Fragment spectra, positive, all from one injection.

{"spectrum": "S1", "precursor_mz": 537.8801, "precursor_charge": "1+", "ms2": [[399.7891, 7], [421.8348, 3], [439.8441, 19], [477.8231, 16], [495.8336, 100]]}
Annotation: Likely inorganic or metal-containing ion. Confidence 0.65. It comes off at 211 s.

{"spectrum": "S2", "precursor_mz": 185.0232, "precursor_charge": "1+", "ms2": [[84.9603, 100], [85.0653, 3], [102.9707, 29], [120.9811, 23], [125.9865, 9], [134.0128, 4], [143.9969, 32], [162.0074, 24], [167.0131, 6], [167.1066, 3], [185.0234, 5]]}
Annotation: Likely calcium adduct ion: CaC5H9N2O3+. Confidence 0.93. It comes off at 180 s.

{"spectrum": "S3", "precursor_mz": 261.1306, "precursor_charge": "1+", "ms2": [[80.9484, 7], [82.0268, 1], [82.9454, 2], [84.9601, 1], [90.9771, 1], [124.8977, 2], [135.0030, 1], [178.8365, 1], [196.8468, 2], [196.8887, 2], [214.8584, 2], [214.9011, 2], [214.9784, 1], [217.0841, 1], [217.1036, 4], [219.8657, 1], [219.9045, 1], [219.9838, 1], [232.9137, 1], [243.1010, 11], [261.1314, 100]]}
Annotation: Best ion formula, uncertain: C10H22NaO6+. It comes off at 42 s.

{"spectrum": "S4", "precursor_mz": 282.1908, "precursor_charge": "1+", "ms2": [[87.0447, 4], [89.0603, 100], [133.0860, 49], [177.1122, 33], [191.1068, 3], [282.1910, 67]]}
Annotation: [M+NH4]+ of C12H24O6, probably 18-Crown-6, C1COCCOCCOCCOCCOCCO1. Class: Organooxygen compounds. Confidence 0.79. It comes off at 218 s.
Candidates for C12H24O6 [M+NH4]+, with the chance of each: 18-Crown-6, C1COCCOCCOCCOCCOCCO1 (0.79); not listed (0.21)
Fragment ions: 87.0447: C4H7O2+; 89.0603: C4H9O2+; 133.0860: C6H13O3+; 177.1122: C8H17O4+; 282.1910: precursor

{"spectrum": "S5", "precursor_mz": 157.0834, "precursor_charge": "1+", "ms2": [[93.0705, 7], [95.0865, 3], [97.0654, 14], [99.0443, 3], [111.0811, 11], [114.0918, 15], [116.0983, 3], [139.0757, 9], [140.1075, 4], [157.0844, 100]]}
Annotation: Best ion formula, uncertain: C6H14NaO3+. This ion alone may not settle the call. It comes off at 160 s.

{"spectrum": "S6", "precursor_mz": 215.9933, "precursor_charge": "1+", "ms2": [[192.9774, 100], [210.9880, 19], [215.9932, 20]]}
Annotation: Likely inorganic or metal-containing ion. Confidence 0.80. It comes off at 36 s.

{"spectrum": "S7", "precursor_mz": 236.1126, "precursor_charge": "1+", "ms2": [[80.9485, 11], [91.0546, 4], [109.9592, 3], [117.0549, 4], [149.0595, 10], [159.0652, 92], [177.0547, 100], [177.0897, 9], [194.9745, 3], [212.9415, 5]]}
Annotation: Ion formula C9H18NO6+; adduct and structure open. This scan alone may not settle the call. It comes off at 43 s.

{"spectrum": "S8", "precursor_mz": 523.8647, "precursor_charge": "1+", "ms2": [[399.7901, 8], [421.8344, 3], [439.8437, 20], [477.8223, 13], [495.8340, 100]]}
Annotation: Likely inorganic or metal-containing ion. Confidence 0.80. It comes off at 212 s.

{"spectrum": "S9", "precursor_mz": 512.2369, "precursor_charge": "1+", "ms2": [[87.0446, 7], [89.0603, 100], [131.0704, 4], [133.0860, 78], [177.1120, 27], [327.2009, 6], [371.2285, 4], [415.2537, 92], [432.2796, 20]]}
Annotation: [M+NH4]+ of C18H38O13S, probably O=S(=O)(O)OCCOCCOCCOCCOCCOCCOCCOCCOCCO. Class: Organic sulfuric acids and derivatives. Confidence 0.72. It comes off at 212 s.
Candidates for C18H38O13S [M+NH4]+, with the chance of each: O=S(=O)(O)OCCOCCOCCOCCOCCOCCOCCOCCOCCO (0.72); not listed (0.28)
Fragment ions: 87.0446: C4H7O2+; 89.0603: C4H9O2+; 131.0704: C6H11O3+; 133.0860: C6H13O3+; 177.1120: C8H17O4+; 371.2285: C16H35O9+; 415.2537: C18H39O10+ loss of H3NO3S

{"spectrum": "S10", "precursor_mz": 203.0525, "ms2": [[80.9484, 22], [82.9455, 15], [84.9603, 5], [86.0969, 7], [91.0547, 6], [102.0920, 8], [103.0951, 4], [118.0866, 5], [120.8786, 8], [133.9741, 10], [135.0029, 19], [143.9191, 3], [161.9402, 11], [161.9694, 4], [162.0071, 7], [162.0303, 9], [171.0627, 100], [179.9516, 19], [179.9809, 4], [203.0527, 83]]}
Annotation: Best ion formula, uncertain: C6H12NaO6+. It comes off at 39 s.

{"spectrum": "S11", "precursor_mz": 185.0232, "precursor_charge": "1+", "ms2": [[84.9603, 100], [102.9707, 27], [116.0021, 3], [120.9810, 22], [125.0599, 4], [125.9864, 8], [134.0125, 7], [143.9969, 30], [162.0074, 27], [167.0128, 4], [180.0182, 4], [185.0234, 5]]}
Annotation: Likely calcium adduct ion: CaC5H9N2O3+. Confidence 0.93. It comes off at 231 s.

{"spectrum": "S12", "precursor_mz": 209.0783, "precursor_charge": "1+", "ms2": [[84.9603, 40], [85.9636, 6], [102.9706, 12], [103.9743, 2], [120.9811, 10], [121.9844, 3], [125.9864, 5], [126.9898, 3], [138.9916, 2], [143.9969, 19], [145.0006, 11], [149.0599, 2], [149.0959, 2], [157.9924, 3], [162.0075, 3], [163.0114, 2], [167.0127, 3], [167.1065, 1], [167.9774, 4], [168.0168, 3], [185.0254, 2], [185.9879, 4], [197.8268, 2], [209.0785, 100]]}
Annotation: Ion formula C9H14NaO4+; adduct and structure open. This ion alone may not settle the call. It comes off at 239 s.

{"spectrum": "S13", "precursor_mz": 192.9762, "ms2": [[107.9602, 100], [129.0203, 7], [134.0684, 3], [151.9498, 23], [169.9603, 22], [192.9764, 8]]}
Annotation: Likely calcium adduct ion: CaC3H4N3O3Na+. Confidence 0.76. It comes off at 43 s.

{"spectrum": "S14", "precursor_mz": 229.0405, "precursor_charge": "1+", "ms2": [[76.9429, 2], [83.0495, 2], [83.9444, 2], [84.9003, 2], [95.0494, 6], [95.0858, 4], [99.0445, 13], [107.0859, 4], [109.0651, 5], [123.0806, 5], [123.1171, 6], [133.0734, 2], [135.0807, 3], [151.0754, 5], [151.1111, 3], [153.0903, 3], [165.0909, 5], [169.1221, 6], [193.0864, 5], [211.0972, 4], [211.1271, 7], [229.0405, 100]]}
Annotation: No confident match or formula. It comes off at 213 s.

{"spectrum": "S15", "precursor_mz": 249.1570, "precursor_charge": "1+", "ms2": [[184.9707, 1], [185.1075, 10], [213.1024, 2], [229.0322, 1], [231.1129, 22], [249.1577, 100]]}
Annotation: Best ion formula, uncertain: C12H22N2NaO2+. This ion alone may not settle the call. It comes off at 177 s.

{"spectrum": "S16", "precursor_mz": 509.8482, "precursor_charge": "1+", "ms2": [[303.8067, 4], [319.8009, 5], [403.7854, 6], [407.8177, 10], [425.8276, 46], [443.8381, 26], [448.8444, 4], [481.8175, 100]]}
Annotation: Likely inorganic or metal-containing ion. Confidence 0.80. It comes off at 154 s.

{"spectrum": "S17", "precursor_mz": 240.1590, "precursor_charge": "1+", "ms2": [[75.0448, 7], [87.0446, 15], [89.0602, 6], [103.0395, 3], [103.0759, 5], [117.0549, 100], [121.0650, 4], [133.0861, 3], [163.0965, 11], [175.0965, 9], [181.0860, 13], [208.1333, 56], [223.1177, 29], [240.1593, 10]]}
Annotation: Best ion formula, uncertain: C13H22NO3+. Confidence 0.80. It comes off at 173 s.
Fragment ions: 75.0448: C3H7O2+; 87.0446: C4H7O2+; 103.0759: C5H11O2+; 117.0549: C5H9O3+; 121.0650: C8H9O+; 181.0860: C10H13O3+ loss of C3H9N; 208.1333: C12H18NO2+ loss of CH4O; 240.1593: precursor

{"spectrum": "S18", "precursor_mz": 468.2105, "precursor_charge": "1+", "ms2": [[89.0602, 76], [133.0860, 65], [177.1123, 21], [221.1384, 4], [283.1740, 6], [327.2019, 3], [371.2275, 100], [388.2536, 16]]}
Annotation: Tentatively O=S(=O)(O)OCCOCCOCCOCCOCCOCCOCCOCCO (C16H34O12S, [M+NH4]+). Class: Organic sulfuric acids and derivatives. Confidence 0.66. It comes off at 197 s.
Candidates for C16H34O12S [M+NH4]+, with the chance of each: O=S(=O)(O)OCCOCCOCCOCCOCCOCCOCCOCCO (0.66); not listed (0.34)
Fragment ions: 89.0602: C4H9O2+; 133.0860: C6H13O3+; 177.1123: C8H17O4+; 221.1384: C10H21O5+; 371.2275: C16H35O9+ loss of H3NO3S

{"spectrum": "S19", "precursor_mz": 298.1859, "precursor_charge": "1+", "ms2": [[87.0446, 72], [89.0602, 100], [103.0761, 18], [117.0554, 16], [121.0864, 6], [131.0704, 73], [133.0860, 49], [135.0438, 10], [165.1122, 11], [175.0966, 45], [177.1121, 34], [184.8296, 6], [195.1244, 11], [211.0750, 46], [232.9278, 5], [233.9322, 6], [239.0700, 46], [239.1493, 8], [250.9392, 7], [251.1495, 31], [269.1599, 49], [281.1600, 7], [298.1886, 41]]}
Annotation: C12H28NO7+; most likely C12H24O7 as [M+NH4]+. No structure assigned. Confidence 0.84. It comes off at 235 s.
Fragment ions: 87.0446: C4H7O2+; 89.0602: C4H9O2+; 103.0761: C5H11O2+; 117.0554: C5H9O3+; 121.0864: C5H13O3+; 131.0704: C6H11O3+; 133.0860: C6H13O3+; 135.0438: C8H7O2+; 165.1122: C7H17O4+; 177.1121: C8H17O4+; 239.1493: C10H23O6+ loss of C2H5NO; 251.1495: C11H23O6+ loss of CH5NO; 269.1599: C11H25O7+ loss of CH3N; 281.1600: C12H25O7+ loss of NH3; 298.1886: precursor

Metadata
Instrument: Q Exactive
Method: acidic mobile phase
Run type: blank
Data set: 2D-DOM I
